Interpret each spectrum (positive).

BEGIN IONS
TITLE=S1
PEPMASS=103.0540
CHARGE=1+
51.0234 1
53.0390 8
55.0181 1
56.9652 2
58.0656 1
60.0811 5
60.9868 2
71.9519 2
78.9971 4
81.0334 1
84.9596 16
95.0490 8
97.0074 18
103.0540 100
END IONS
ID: The ion is C8H7+. A better scan would help confirm this. Retention 29 s.

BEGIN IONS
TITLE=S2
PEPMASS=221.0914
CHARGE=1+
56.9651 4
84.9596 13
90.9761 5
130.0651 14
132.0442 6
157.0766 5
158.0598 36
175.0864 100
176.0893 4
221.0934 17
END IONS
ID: [M+H]+ of C11H12N2O3; best candidate, uncertain: Oxindolylalanine, NC(CC1C(=O)Nc2ccccc21)C(=O)O. Retention 29 s.
Peak assignments: 130.0651: C9H8N+; 132.0442: C8H6NO+; 157.0766: C10H9N2+; 158.0598: C10H8NO+; 175.0864: C10H11N2O+; 221.0934: precursor
Candidates for C11H12N2O3 [M+H]+, with the chance of each: Oxindolylalanine, NC(CC1C(=O)Nc2ccccc21)C(=O)O, p=0.62; O=C(O)C1CC2c3ccccc3NOC2N1, p=0.04; 2-(3-amino-2-oxo-3,4-dihydro-1H-quinolin-4-yl)acetic acid, NC1C(=O)Nc2ccccc2C1CC(=O)O, p=0.04; O=C(O)C1CC2(O)c3ccccc3NC2N1, p=0.03; not listed, p=0.27

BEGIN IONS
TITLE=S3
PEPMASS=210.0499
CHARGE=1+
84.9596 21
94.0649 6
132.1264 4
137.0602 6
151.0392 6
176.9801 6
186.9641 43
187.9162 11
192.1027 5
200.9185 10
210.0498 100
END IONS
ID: Likely inorganic or metal-containing ion. A better scan would help confirm this. Retention 29 s.

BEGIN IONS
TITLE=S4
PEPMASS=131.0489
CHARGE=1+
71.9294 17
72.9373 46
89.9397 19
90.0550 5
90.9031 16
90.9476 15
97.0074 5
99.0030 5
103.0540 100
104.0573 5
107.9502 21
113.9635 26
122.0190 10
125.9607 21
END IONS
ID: The ion is C9H7O+. Some main peaks are unassigned, so the spectrum may be mixed. Retention 30 s.

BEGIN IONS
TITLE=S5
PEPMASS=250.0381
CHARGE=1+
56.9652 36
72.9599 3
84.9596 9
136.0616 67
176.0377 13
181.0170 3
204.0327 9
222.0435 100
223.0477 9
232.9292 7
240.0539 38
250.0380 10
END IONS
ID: Precursor loses CO to 222.0435, C2H2O3 to 176.0377. Small ions: 136.0616 C5H6N5+. Possible markers: 136.0616 (protonated adenine). No formula scored well. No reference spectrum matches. Retention 30 s.

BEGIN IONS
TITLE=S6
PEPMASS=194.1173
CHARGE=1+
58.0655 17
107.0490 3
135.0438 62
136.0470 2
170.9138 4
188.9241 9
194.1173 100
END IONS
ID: [M]+ of C11H16NO2; best candidate, uncertain: (4-carboxyphenyl)methyl-trimethylazanium, C[N+](C)(C)Cc1ccc(C(=O)O)cc1. Retention 33 s.
Peak assignments: 58.0655: C3H8N+; 107.0490: C7H7O+; 135.0438: C8H7O2+; 194.1173: precursor
Candidates for C11H16NO2 [M]+, with the chance of each: (4-carboxyphenyl)methyl-trimethylazanium, C[N+](C)(C)Cc1ccc(C(=O)O)cc1, p=0.57; (3-carboxyphenyl)methyl-trimethylazanium, C[N+](C)(C)Cc1cccc(C(=O)O)c1, p=0.06; not listed, p=0.37

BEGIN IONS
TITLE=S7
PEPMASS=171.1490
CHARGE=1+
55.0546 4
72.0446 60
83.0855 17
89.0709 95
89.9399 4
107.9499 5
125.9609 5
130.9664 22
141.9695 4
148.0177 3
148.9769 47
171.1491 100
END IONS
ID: [M+H]+ of C9H18N2O; best candidate, uncertain: 3-Cyclohexyl-1,1-dimethylurea, CN(C)C(=O)NC1CCCCC1. Retention 35 s.
Peak assignments: 55.0546: C4H7+; 72.0446: C3H6NO+; 83.0855: C6H11+; 89.0709: C3H9N2O+; 171.1491: precursor
Candidates for C9H18N2O [M+H]+, with the chance of each: 3-Cyclohexyl-1,1-dimethylurea, CN(C)C(=O)NC1CCCCC1, p=0.59; not listed, p=0.41

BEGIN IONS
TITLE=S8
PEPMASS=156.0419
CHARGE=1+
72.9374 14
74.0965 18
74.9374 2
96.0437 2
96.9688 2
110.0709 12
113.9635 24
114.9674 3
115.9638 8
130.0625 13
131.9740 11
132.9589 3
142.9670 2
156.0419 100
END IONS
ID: Likely inorganic or metal-containing ion. A better scan would help confirm this. Retention 39 s.

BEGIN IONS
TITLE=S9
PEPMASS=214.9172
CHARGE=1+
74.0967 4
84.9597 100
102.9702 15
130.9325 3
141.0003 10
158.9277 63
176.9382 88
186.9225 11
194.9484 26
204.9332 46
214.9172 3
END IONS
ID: Likely inorganic or metal-containing ion. Retention 39 s.

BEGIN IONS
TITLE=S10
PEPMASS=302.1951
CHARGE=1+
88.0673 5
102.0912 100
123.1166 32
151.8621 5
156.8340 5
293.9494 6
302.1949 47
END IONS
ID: Ion formula probably C15H28NO5+. Retention 42 s.
Peak assignments: 102.0912: C5H12NO+; 123.1166: C9H15+; 302.1949: precursor
Candidates for C15H27NO5 [M+H]+, with the chance of each: CC1(C)CC(OC(=O)CCC(=O)O)CC(C)(C)N1CCO, p=0.16; CCON1C(C)(C)CC(OC(=O)CCC(=O)O)CC1(C)C, p=0.05; not listed, p=0.79

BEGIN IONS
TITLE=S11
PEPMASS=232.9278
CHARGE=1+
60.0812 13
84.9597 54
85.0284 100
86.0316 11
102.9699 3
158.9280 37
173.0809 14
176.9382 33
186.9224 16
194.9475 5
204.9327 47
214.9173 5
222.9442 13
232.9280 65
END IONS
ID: Likely inorganic or metal-containing ion. Retention 47 s.

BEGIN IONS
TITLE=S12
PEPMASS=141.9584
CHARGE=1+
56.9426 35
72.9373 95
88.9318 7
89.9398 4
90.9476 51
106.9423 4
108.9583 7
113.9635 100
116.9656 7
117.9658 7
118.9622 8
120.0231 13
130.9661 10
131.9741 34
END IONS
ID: Likely inorganic or metal-containing ion. Retention 50 s.

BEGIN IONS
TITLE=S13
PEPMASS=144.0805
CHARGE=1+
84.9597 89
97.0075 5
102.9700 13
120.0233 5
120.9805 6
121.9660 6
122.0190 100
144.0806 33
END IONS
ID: Ion formula probably C10H10N+. This spectrum alone may not be enough to confirm it. Some main peaks are unassigned, so the spectrum may be mixed. Retention 51 s.

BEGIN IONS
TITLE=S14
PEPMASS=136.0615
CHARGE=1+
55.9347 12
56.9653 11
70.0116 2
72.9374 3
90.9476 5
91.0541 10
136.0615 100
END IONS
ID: The ion is C5H6N5+. A better scan would help confirm this. Retention 52 s.

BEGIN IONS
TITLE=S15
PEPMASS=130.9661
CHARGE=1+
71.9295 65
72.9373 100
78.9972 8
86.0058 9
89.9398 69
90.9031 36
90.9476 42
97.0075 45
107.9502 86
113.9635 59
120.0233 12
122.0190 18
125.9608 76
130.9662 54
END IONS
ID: Likely iron adduct ion: FeC2H5NO2+. Retention 54 s.

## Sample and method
Organism: Mus musculus
Acquired on: Q Exactive
Preparation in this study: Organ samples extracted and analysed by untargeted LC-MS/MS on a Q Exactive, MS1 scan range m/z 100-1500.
Sex: female
Material: lung
Data set: ABX 3D Mouse Plates 22-28
Tags: 3DMouse
